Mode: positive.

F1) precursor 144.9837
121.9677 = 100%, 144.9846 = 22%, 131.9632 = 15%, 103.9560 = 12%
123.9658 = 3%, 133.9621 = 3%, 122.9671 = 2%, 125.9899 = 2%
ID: Best ion formula, uncertain: C5H2N2NaS+. This spectrum alone may not be enough to confirm it. Much of the strong signal is not assigned to this ion. It comes off at 424 s.

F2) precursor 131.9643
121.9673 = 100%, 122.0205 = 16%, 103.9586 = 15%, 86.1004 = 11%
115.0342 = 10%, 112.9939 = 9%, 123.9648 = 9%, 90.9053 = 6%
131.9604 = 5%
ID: Reads as inorganic or metal-containing ion. (p = 0.80). It comes off at 430 s.

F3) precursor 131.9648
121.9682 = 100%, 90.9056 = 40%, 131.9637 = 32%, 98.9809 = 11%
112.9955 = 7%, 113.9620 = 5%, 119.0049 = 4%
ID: Reads as inorganic or metal-containing ion. A better scan would help confirm this. (p = 0.76). It comes off at 431 s.

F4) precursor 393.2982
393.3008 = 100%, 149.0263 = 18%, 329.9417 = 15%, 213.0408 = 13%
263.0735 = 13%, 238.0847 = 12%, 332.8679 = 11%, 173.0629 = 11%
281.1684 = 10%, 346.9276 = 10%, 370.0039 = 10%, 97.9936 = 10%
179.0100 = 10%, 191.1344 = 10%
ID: Best ion formula, uncertain: C24H41O4+. A better scan would help confirm this. Much of the strong signal is not assigned to this ion. It comes off at 435 s.

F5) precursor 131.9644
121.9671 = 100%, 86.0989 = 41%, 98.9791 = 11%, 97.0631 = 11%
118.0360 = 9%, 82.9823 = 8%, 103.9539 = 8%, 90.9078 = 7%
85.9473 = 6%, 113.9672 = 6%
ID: Reads as inorganic or metal-containing ion. (p = 0.80). It comes off at 436 s.

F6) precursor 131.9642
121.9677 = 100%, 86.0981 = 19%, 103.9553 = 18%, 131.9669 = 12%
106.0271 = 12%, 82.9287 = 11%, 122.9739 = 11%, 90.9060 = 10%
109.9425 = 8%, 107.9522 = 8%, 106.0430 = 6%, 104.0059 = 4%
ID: Reads as inorganic or metal-containing ion. (p = 0.80). It comes off at 440 s.

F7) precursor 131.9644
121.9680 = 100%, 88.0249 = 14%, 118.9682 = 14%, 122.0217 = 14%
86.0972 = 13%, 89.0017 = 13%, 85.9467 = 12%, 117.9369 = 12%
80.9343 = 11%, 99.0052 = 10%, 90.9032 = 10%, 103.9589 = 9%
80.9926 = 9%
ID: Reads as inorganic or metal-containing ion. A better scan would help confirm this. (p = 0.78). It comes off at 441 s.

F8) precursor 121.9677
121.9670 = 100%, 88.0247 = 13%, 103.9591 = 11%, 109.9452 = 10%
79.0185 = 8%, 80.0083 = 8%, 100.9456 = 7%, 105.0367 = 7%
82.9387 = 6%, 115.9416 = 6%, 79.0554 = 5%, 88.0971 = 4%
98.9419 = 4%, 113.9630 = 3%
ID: Reads as inorganic or metal-containing ion. A better scan would help confirm this. (p = 0.74). It comes off at 444 s.

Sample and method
Sample origin: Mus musculus
MS platform: maXis 4G
Study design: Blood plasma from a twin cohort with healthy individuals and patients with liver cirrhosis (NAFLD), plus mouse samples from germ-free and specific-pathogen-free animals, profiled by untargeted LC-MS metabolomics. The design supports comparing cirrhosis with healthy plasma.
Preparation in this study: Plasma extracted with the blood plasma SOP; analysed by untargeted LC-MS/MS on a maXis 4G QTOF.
Group: specific-pathogen-free mouse
Dataset: Nobel twin study blood plasma
Repository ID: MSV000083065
